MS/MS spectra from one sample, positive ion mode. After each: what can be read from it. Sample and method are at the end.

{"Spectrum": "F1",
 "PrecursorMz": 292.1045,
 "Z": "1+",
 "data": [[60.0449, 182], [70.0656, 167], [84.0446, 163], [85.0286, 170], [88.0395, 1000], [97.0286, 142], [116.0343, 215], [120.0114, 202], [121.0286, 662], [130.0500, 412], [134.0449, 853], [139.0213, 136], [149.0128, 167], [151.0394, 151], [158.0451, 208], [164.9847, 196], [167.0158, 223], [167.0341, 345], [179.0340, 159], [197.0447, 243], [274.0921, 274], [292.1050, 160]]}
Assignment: Tentative composition C11H18NO8+. Estimated probability 0.68. RT = 0.4 min.
Possible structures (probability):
5-N-Acetyl-2-deoxy-2,3-didehydro-neuraminic acid, CC(=O)NC1C(O)C=C(C(=O)O)OC1C(O)C(O)CO as [M+H]+, p=0.25
N-acetylneuraminate, CC(=O)NC1C(O)CC(O)(C(=O)O)OC1C(O)C(O)CO as [M+H-H2O]+, p=0.13
not listed, p=0.62
Peak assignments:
292.1050: precursor
274.0921: C11H16NO7+ (H2O lost)
197.0447: C9H9O5+ (C2H9NO3 lost)
179.0340: C9H7O4+
167.0341: C8H7O4+
158.0451: C6H8NO4+
151.0394: C8H7O3+
134.0449: C4H8NO4+
130.0500: C5H8NO3+
121.0286: C7H5O2+
116.0343: C4H6NO3+
97.0286: C5H5O2+
88.0395: C3H6NO2+
85.0286: C4H5O2+
84.0446: C4H6NO+
70.0656: C4H8N+
60.0449: C2H6NO+

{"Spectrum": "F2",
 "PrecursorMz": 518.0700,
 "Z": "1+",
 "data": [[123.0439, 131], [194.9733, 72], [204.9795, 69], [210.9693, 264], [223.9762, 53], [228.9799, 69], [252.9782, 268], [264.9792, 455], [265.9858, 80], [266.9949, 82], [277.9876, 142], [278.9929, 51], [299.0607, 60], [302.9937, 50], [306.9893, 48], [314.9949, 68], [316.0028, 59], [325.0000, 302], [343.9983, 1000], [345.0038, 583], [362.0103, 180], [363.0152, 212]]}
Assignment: Unknown. RT = 1.5 min

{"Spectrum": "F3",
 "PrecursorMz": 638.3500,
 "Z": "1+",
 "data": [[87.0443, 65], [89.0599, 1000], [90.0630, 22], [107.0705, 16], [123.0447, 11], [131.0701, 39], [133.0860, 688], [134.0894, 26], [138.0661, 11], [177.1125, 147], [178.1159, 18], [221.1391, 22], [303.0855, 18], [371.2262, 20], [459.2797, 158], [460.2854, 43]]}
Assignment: Low-mass fragments fit 89.0599 C4H9O2+, 87.0443 C4H7O2+. Possible markers: 89.0599 (polyethylene glycol unit). RT = 1.9 min

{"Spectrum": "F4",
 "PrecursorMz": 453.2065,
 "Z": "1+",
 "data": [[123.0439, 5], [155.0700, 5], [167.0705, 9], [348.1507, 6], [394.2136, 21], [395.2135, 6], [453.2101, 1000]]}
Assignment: Not annotated. RT = 1.9 min

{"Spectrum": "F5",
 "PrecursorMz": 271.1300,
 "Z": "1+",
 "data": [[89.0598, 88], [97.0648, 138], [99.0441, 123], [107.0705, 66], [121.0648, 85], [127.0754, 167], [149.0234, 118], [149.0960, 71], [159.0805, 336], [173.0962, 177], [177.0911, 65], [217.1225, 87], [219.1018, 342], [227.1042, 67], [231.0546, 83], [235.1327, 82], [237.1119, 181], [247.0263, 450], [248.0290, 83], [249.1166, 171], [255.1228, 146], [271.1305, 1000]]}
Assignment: Tentative composition C15H20NaO3+. Estimated probability 0.68. RT = 2.1 min.
Possible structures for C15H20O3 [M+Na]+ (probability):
Amiloxate, COc1ccc(C=CC(=O)OCCC(C)C)cc1, p=0.33
6-hydroxyhexyl 3-phenylprop-2-enoate, O=C(C=Cc1ccccc1)OCCCCCCO, p=0.03
not listed, p=0.64
Peak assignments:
271.1305: precursor
235.1327: C14H19O3+ (CHNa lost)
227.1042: C13H16NaO2+ (C2H4O lost)
219.1018: C13H15O3+ (C2H5Na lost)
217.1225: C14H17O2+ (CH3NaO lost)
177.0911: C11H13O2+ (C4H7NaO lost)
173.0962: C12H13O+ (C3H7NaO2 lost)
159.0805: C11H11O+
149.0960: C10H13O+
149.0234: C8H5O3+
127.0754: C7H11O2+
121.0648: C8H9O+
107.0705: C4H11O3+
99.0441: C5H7O2+
97.0648: C6H9O+

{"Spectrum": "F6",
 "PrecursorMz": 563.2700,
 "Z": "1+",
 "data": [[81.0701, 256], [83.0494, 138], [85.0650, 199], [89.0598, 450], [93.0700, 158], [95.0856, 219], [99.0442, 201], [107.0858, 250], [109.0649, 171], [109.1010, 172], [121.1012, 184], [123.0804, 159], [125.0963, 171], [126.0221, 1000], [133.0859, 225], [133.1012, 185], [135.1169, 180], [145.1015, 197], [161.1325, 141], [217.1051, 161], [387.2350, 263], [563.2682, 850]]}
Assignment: Tentative composition C24H44NaO13+. Another ion of the same compound would help confirm this. Estimated probability 0.73. RT = 2.8 min.
Peak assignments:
563.2682: precursor
387.2350: C18H36NaO7+
217.1051: C8H18NaO5+
161.1325: C12H17+
145.1015: C11H13+
135.1169: C10H15+
133.1012: C10H13+
133.0859: C6H13O3+
125.0963: C8H13O+
123.0804: C8H11O+
121.1012: C9H13+
109.1010: C8H13+
109.0649: C7H9O+
107.0858: C8H11+
99.0442: C5H7O2+
95.0856: C7H11+
93.0700: C7H9+
89.0598: C4H9O2+
85.0650: C5H9O+
83.0494: C5H7O+
81.0701: C6H9+

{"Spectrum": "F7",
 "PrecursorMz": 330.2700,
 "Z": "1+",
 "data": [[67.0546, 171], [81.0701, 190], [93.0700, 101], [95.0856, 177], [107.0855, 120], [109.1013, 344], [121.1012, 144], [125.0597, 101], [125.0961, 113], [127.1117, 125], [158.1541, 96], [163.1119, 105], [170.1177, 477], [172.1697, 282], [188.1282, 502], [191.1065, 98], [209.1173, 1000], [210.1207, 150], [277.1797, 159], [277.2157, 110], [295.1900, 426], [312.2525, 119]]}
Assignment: Low-mass fragments fit 121.1012 C9H13+, 109.1013 C8H13+, 107.0855 C8H11+, 95.0856 C7H11+, 93.0700 C7H9+, 81.0701 C6H9+, 67.0546 C5H7+. RT = 2.9 min

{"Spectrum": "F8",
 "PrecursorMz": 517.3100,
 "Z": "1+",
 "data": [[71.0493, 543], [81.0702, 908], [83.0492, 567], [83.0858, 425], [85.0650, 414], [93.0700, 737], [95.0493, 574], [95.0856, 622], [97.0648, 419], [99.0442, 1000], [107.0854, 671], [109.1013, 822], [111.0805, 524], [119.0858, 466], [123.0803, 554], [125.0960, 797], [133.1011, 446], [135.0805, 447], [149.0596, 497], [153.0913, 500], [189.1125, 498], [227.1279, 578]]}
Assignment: Tentative composition C25H45N2O9+. Another ion of the same compound would help confirm this. Estimated probability 0.50. RT = 3.4 min.
Peak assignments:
227.1279: C12H19O4+
189.1125: C9H17O4+
153.0913: C9H13O2+
149.0596: C9H9O2+
135.0805: C9H11O+
133.1011: C10H13+
125.0960: C8H13O+
123.0803: C8H11O+
119.0858: C9H11+
111.0805: C7H11O+
109.1013: C8H13+
107.0854: C8H11+
99.0442: C5H7O2+
97.0648: C6H9O+
95.0856: C7H11+
95.0493: C6H7O+
93.0700: C7H9+
85.0650: C5H9O+
83.0858: C6H11+
83.0492: C5H7O+
81.0702: C6H9+
71.0493: C4H7O+

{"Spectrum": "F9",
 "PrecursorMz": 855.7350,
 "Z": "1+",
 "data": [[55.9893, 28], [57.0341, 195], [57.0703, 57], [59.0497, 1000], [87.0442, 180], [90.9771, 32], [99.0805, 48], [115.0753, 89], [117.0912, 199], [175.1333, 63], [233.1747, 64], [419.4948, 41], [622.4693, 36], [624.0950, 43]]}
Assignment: Low-mass fragments fit 87.0442 C4H7O2+, 59.0497 C3H7O+, 57.0703 C4H9+, 57.0341 C3H5O+. RT = 7.4 min

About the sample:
Organism: Homo sapiens
Mass spectrometer: Q Exactive
Run details: time: day 4; material: feces; method: C18 reverse phase, positive ESI, Q Exactive; extract: ethanol-water (9:1)
MassIVE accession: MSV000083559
